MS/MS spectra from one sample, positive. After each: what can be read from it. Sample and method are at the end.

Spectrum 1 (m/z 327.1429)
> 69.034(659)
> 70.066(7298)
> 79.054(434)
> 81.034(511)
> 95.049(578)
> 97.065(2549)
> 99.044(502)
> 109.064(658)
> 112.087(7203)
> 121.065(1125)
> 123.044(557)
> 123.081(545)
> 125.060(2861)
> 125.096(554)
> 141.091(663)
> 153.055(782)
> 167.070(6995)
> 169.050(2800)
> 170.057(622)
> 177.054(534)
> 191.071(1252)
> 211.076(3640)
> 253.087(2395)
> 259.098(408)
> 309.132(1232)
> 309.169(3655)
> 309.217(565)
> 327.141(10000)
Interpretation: Neutral losses: H2O to 309.132. Fragments with one fitting formula: 169.050 C8H9O4+, 153.055 C8H9O3+, 141.091 C8H13O2+, 125.096 C8H13O+, 125.060 C7H9O2+, 123.081 C8H11O+, 123.044 C7H7O2+, 121.065 C8H9O+, 112.087 C5H10N3+, 99.044 C5H7O2+, 97.065 C6H9O+, 95.049 C6H7O+, 81.034 C5H5O+, 79.054 C6H7+, 70.066 C4H8N+, 69.034 C4H5O+. Observed at 2.1 min.

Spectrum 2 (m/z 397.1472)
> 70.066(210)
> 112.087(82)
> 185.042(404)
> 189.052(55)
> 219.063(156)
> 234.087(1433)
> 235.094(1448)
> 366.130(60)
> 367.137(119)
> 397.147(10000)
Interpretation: Neutral losses: C6H10O5 to 235.094. Ranked ion formulas (unconfirmed): C15H21N6O7+ (score 0.51, explains 95%). The first would be C15H20N6O7 as [M+H]+. If C15H21N6O7+: main product ions: 367.137 C14H19N6O6+, 235.094 C9H11N6O2+, 219.063 C8H7N6O2+, 112.087 C5H10N3+, 70.066 C4H8N+. Observed at 2.1 min.

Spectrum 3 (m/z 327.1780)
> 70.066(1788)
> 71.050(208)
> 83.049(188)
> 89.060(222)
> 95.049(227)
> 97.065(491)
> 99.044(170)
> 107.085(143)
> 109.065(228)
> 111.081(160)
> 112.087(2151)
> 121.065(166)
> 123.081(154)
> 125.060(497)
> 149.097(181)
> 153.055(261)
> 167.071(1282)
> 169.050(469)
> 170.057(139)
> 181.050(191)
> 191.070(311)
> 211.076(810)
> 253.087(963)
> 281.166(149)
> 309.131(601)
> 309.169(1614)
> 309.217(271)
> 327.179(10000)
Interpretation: Neutral losses: H2O to 309.169. Fragments with one fitting formula: 149.097 C10H13O+, 125.060 C7H9O2+, 123.081 C8H11O+, 121.065 C8H9O+, 112.087 C5H10N3+, 111.081 C7H11O+, 109.065 C7H9O+, 107.085 C8H11+, 99.044 C5H7O2+, 97.065 C6H9O+, 95.049 C6H7O+, 89.060 C4H9O2+, 83.049 C5H7O+, 71.050 C4H7O+, 70.066 C4H8N+. Observed at 2.2 min.

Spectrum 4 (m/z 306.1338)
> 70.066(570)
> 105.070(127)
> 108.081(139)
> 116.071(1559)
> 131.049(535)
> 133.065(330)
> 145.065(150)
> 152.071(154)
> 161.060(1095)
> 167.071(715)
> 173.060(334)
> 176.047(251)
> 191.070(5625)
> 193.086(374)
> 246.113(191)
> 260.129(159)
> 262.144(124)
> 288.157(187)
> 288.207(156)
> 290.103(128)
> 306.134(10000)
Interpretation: Tentatively nesocodin (oxo-form), COC1=CC(=CC=CN2CCCC2C(=O)O)C=C(OC)C1=O (C16H19NO5, [M+H]+). Class: Carboxylic acids and derivatives. Observed at 2.2 min.
Assigned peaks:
70.066 C4H8N+
116.071 C5H10NO2+ (loss of C11H10O3)
131.049 C9H7O+ (loss of C7H13NO4)
133.065 C9H9O+ (loss of C7H11NO4)
161.060 C10H9O2+ (loss of C6H11NO3)
167.071 C9H11O3+ (loss of C7H9NO2)
173.060 C11H9O2+ (loss of C5H11NO3)
191.070 C11H11O3+ (loss of C5H9NO2)
193.086 C11H13O3+ (loss of C5H7NO2)
306.134 C16H20NO5+ (precursor)
Structure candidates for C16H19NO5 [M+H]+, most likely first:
nesocodin (oxo-form), COC1=CC(=CC=CN2CCCC2C(=O)O)C=C(OC)C1=O, p=63%
not listed, p=37%

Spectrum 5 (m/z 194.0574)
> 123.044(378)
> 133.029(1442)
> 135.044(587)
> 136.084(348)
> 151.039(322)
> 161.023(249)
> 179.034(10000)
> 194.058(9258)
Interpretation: Likely calcium adduct ion: CaC4H14N2O4+. Observed at 2.2 min.

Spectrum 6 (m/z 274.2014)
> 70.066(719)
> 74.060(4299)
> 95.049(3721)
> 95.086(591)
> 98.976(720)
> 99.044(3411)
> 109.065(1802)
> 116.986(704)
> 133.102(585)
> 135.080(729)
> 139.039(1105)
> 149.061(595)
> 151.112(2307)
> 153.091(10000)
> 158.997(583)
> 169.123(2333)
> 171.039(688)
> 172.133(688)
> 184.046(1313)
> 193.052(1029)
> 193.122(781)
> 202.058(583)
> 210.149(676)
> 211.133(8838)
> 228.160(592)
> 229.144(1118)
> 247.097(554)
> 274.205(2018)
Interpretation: Best ion formula, uncertain: C14H28NO4+. A better scan would help confirm this. Observed at 2.2 min.
Assigned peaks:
70.066 C4H8N+
74.060 C3H8NO+
95.049 C6H7O+ (loss of C8H21NO3)
95.086 C7H11+ (loss of C7H17NO4)
99.044 C5H7O2+ (loss of C9H21NO2)
109.065 C7H9O+ (loss of C7H19NO3)
133.102 C10H13+ (loss of C4H15NO4)
135.080 C9H11O+ (loss of C5H17NO3)
139.039 C7H7O3+ (loss of C7H21NO)
149.061 C9H9O2+ (loss of C5H19NO2)
169.123 C10H17O2+ (loss of C4H11NO2)
172.133 C9H18NO2+ (loss of C5H10O2)
193.122 C12H17O2+ (loss of C2H11NO2)
210.149 C12H20NO2+ (loss of C2H8O2)
211.133 C12H19O3+ (loss of C2H9NO)
228.160 C12H22NO3+ (loss of C2H6O)
229.144 C12H21O4+ (loss of C2H7N)
274.205 C14H28NO4+ (precursor)

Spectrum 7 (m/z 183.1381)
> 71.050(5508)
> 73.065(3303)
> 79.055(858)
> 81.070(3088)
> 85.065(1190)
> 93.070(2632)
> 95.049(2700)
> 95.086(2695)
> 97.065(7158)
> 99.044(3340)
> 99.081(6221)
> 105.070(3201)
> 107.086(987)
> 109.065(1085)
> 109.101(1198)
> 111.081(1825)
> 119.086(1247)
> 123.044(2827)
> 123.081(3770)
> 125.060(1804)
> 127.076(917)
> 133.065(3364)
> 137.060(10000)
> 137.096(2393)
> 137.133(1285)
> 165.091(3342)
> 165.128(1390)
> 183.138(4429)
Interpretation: Likely formula C11H18O2 ([M+H]+, ion C11H19O2+). Observed at 2.3 min.
Assigned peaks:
71.050 C4H7O+ (loss of C7H12O)
73.065 C4H9O+ (loss of C7H10O)
79.055 C6H7+ (loss of C5H12O2)
81.070 C6H9+ (loss of C5H10O2)
85.065 C5H9O+ (loss of C6H10O)
93.070 C7H9+ (loss of C4H10O2)
95.049 C6H7O+ (loss of C5H12O)
95.086 C7H11+ (loss of C4H8O2)
97.065 C6H9O+ (loss of C5H10O)
99.044 C5H7O2+ (loss of C6H12)
99.081 C6H11O+ (loss of C5H8O)
105.070 C8H9+ (loss of C3H10O2)
107.086 C8H11+ (loss of C3H8O2)
109.065 C7H9O+ (loss of C4H10O)
109.101 C8H13+ (loss of C3H6O2)
111.081 C7H11O+ (loss of C4H8O)
119.086 C9H11+ (loss of C2H8O2)
123.081 C8H11O+ (loss of C3H8O)
125.060 C7H9O2+ (loss of C4H10)
127.076 C7H11O2+ (loss of C4H8)
137.096 C9H13O+ (loss of C2H6O)
137.133 C10H17+ (loss of CH2O2)
165.128 C11H17O+ (loss of H2O)
183.138 C11H19O2+ (precursor)

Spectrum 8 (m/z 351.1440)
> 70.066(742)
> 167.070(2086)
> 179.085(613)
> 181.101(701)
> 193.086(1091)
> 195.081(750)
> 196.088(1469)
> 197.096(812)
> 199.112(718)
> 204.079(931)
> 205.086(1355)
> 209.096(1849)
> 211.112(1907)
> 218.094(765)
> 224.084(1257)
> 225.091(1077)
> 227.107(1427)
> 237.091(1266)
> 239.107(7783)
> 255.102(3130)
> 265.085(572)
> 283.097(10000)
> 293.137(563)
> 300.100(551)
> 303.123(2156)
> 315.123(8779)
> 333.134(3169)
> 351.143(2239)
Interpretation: Best ion formula, uncertain: C18H23O7+. This spectrum alone may not be enough to confirm it. Observed at 2.3 min.
Assigned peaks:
167.070 C9H11O3+ (loss of C9H12O4)
179.085 C14H11+ (loss of C4H12O7)
181.101 C14H13+ (loss of C4H10O7)
193.086 C11H13O3+ (loss of C7H10O4)
196.088 C14H12O+•
197.096 C14H13O+ (loss of C4H10O6)
199.112 C14H15O+ (loss of C4H8O6)
205.086 C12H13O3+ (loss of C6H10O4)
209.096 C15H13O+ (loss of C3H10O6)
211.112 C15H15O+ (loss of C3H8O6)
224.084 C15H12O2+•
225.091 C15H13O2+ (loss of C3H10O5)
227.107 C15H15O2+ (loss of C3H8O5)
237.091 C16H13O2+ (loss of C2H10O5)
239.107 C16H15O2+ (loss of C2H8O5)
255.102 C16H15O3+ (loss of C2H8O4)
265.085 C17H13O3+ (loss of CH10O4)
283.097 C17H15O4+ (loss of CH8O3)
303.123 C17H19O5+ (loss of CH4O2)
315.123 C18H19O5+ (loss of 2 H2O)
333.134 C18H21O6+ (loss of H2O)
351.143 C18H23O7+ (precursor)

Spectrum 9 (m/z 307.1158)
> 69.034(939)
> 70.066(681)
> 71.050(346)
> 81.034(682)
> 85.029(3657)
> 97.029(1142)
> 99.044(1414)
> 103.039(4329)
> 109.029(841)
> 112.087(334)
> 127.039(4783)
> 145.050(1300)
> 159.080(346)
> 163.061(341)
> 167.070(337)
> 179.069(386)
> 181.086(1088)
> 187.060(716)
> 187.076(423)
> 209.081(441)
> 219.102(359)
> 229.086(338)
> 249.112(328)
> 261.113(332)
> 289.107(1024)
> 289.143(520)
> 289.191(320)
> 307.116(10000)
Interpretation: Fragments with one fitting formula: 145.050 C6H9O4+, 127.039 C6H7O3+, 112.087 C5H10N3+, 109.029 C6H5O2+, 103.039 C4H7O3+, 99.044 C5H7O2+, 97.029 C5H5O2+, 85.029 C4H5O2+, 81.034 C5H5O+, 71.050 C4H7O+, 70.066 C4H8N+, 69.034 C4H5O+. Observed at 2.4 min.

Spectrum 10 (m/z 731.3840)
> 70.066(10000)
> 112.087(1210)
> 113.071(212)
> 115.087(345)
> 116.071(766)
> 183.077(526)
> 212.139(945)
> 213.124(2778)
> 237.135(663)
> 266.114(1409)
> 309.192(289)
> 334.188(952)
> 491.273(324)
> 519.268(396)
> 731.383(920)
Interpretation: Fragments with one fitting formula: 116.071 C5H10NO2+, 112.087 C5H10N3+, 70.066 C4H8N+. Observed at 2.4 min.

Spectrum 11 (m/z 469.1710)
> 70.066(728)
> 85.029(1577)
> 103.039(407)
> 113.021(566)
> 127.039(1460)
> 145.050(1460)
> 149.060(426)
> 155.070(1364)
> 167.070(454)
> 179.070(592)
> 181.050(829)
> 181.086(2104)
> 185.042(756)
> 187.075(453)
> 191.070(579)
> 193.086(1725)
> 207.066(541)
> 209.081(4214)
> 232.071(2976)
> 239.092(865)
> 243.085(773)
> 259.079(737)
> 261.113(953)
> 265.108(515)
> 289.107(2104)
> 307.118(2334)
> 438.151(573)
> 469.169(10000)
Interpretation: Neutral losses: C6H10O5 to 307.118, C6H12O6 to 289.107. Fragments with one fitting formula: 155.070 C8H11O3+, 127.039 C6H7O3+, 103.039 C4H7O3+, 85.029 C4H5O2+, 70.066 C4H8N+. Observed at 2.4 min.

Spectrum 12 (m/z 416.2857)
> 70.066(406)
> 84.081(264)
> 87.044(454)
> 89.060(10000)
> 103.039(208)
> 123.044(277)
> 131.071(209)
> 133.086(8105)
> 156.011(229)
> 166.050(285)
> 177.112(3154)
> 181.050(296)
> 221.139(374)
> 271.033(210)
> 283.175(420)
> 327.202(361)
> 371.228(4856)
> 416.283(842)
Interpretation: Likely formula C18H38O9 ([M+NH4]+, ion C18H42NO9+). Class: Organooxygen compounds. Observed at 2.4 min.
Assigned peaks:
87.044 C4H7O2+
89.060 C4H9O2+
133.086 C6H13O3+
177.112 C8H17O4+
283.175 C12H27O7+ (loss of C6H15NO2)
371.228 C16H35O9+ (loss of C2H7N)
416.283 C18H42NO9+ (precursor)
Structure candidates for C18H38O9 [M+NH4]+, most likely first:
3,6,9,12,15,18,21,24-octaoxahexacosan-1-ol, CCOCCOCCOCCOCCOCCOCCOCCOCCO, p=41%
not listed, p=59%

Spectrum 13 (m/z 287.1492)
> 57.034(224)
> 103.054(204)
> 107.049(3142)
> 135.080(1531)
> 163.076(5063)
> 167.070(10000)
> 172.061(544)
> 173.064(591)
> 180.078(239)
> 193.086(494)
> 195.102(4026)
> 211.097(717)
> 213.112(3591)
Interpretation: Tentatively COc1cc(CCCO)cc(OC)c1OC(CO)CO (C14H22O6, [M+H]+). Class: Benzene and substituted derivatives. Observed at 2.4 min.
Assigned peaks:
107.049 C7H7O+ (loss of C7H16O5)
135.080 C9H11O+ (loss of C5H12O5)
167.070 C9H11O3+ (loss of C5H12O3)
193.086 C11H13O3+ (loss of C3H10O3)
195.102 C11H15O3+ (loss of C3H8O3)
211.097 C11H15O4+ (loss of C3H8O2)
213.112 C11H17O4+ (loss of C3H6O2)
Structure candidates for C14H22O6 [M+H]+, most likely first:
COc1cc(CCCO)cc(OC)c1OC(CO)CO, p=68%
not listed, p=32%

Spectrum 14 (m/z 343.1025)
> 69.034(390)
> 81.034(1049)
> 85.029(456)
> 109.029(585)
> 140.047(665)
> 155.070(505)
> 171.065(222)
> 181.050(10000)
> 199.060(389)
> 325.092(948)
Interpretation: Tentatively COc1cc(C(=O)OCC2OC(O)C(O)C(O)C2O)cc(OC)c1O or a related isomer (C15H20O10, [M+H-H2O]+). Class: Tannins. Observed at 2.4 min.
Assigned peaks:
81.034 C5H5O+
85.029 C4H5O2+
109.029 C6H5O2+
155.070 C8H11O3+ (loss of C7H8O6)
181.050 C9H9O4+ (loss of C6H10O5)
325.092 C15H17O8+ (loss of H2O)
Structure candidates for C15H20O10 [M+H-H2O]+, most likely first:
COc1cc(C(=O)OCC2OC(O)C(O)C(O)C2O)cc(OC)c1O, p=59%
Benzoic acid + 1O, 2MeO, O-Hex, COc1cc(C(=O)OC2OC(CO)C(O)C(O)C2O)cc(OC)c1O, p=5%
not listed, p=36%

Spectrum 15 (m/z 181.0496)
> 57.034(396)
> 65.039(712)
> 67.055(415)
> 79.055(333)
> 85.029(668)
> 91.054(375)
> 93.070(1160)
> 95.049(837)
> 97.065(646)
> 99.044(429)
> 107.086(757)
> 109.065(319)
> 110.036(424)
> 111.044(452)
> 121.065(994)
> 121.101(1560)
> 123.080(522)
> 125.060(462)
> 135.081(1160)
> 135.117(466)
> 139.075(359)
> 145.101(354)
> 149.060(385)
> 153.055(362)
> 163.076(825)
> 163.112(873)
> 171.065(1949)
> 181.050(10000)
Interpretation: Ion formula C9H9O4+; adduct and structure open. Observed at 2.5 min.
Assigned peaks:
57.034 C3H5O+ (loss of C6H4O3)
65.039 C5H5+ (loss of C4H4O4)
67.055 C5H7+ (loss of C4H2O4)
79.055 C6H7+ (loss of C3H2O4)
85.029 C4H5O2+ (loss of C5H4O2)
91.054 C7H7+ (loss of C2H2O4)
93.070 C7H9+ (loss of C2O4)
95.049 C6H7O+ (loss of C3H2O3)
97.065 C6H9O+ (loss of C3O3)
99.044 C5H7O2+ (loss of C4H2O2)
109.065 C7H9O+ (loss of C2O3)
110.036 C6H6O2+•
111.044 C6H7O2+ (loss of C3H2O2)
125.060 C7H9O2+ (loss of C2O2)
153.055 C8H9O3+ (loss of CO)
181.050 C9H9O4+ (precursor)

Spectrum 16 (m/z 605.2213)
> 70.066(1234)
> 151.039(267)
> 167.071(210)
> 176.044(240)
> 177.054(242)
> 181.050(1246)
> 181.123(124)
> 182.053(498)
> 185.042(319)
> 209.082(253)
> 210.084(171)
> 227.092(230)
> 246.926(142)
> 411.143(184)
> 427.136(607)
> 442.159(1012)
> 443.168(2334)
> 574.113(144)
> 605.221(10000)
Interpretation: Neutral losses: C6H10O5 to 443.168. Fragments with one fitting formula: 167.071 C9H11O3+, 70.066 C4H8N+. Observed at 2.5 min.

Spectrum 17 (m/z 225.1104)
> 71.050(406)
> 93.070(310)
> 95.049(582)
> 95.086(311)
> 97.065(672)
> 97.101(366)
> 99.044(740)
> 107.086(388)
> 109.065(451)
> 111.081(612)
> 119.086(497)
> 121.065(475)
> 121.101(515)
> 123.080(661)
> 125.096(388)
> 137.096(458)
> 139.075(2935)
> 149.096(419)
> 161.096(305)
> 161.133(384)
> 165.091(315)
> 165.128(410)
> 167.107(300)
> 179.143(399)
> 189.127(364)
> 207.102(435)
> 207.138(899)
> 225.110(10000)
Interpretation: Best ion formula, uncertain: C10H18NaO4+. This spectrum alone may not be enough to confirm it. Observed at 2.5 min.
Assigned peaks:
71.050 C4H7O+ (loss of C6H11NaO3)
93.070 C7H9+ (loss of C3H9NaO4)
95.049 C6H7O+ (loss of C4H11NaO3)
95.086 C7H11+ (loss of C3H7NaO4)
97.065 C6H9O+ (loss of C4H9NaO3)
97.101 C7H13+ (loss of C3H5NaO4)
99.044 C5H7O2+ (loss of C5H11NaO2)
107.086 C8H11+ (loss of C2H7NaO4)
109.065 C7H9O+ (loss of C3H9NaO3)
111.081 C7H11O+ (loss of C3H7NaO3)
119.086 C9H11+ (loss of CH7NaO4)
121.065 C8H9O+ (loss of C2H9NaO3)
121.101 C9H13+ (loss of CH5NaO4)
123.080 C8H11O+ (loss of C2H7NaO3)
125.096 C8H13O+ (loss of C2H5NaO3)
137.096 C9H13O+ (loss of CH5NaO3)
139.075 C8H11O2+ (loss of C2H7NaO2)
149.096 C10H13O+ (loss of H5NaO3)
165.091 C10H13O2+ (loss of H5NaO2)
167.107 C10H15O2+ (loss of H3NaO2)
225.110 C10H18NaO4+ (precursor)

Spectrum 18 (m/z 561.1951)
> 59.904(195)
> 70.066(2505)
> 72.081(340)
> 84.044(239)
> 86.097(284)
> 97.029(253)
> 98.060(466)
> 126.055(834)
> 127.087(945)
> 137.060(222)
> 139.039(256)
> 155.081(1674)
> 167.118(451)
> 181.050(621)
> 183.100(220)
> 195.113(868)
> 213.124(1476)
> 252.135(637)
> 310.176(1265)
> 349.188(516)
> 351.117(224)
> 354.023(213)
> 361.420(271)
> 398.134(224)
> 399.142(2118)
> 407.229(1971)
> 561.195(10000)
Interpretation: Neutral losses: C6H10O5 to 399.142. Fragments with one fitting formula: 167.118 C9H15N2O+, 155.081 C7H11N2O2+, 139.039 C7H7O3+, 137.060 C8H9O2+, 127.087 C6H11N2O+, 126.055 C6H8NO2+, 98.060 C5H8NO+, 97.029 C5H5O2+, 86.097 C5H12N+, 84.044 C4H6NO+, 72.081 C4H10N+, 70.066 C4H8N+. Observed at 2.5 min.

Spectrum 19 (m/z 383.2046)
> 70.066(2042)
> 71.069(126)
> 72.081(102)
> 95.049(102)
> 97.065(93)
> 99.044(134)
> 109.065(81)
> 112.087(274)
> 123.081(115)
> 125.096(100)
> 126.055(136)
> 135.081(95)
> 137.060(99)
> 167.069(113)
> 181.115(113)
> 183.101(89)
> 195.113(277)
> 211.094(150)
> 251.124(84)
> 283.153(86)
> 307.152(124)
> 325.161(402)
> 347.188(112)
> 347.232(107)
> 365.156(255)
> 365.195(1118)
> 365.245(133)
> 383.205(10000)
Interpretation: Neutral losses: H2O to 365.195. Ranked ion formulas (unconfirmed): C16H27N6O5+ (score 0.64, explains 77%). The first would be C16H26N6O5 as [M+H]+. If C16H27N6O5+: assigned ions: 365.195 C16H25N6O4+, 325.161 C13H21N6O4+, 307.152 C13H19N6O3+, 211.094 C7H11N6O2+, 195.113 C10H15N2O2+, 183.101 C10H15O3+, 137.060 C8H9O2+, 135.081 C9H11O+, 126.055 C6H8NO2+, 125.096 C8H13O+, 123.081 C8H11O+, 112.087 C5H10N3+, 99.044 C5H7O2+, 97.065 C6H9O+, 95.049 C6H7O+, 72.081 C4H10N+, 70.066 C4H8N+. Observed at 2.5 min.

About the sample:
Source: Homo sapiens
Acquired on: Q Exactive
Preparation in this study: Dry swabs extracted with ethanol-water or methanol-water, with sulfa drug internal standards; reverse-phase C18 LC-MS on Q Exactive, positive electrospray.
Treatment: bacteriophage therapy with antibiotics
Extract: methanol-water (4:1)
Time: day 25
Clinical group: Staphylococcus aureus device infection
Method: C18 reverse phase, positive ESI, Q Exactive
Material: saliva swab
Title: Bacteriophage
Accession: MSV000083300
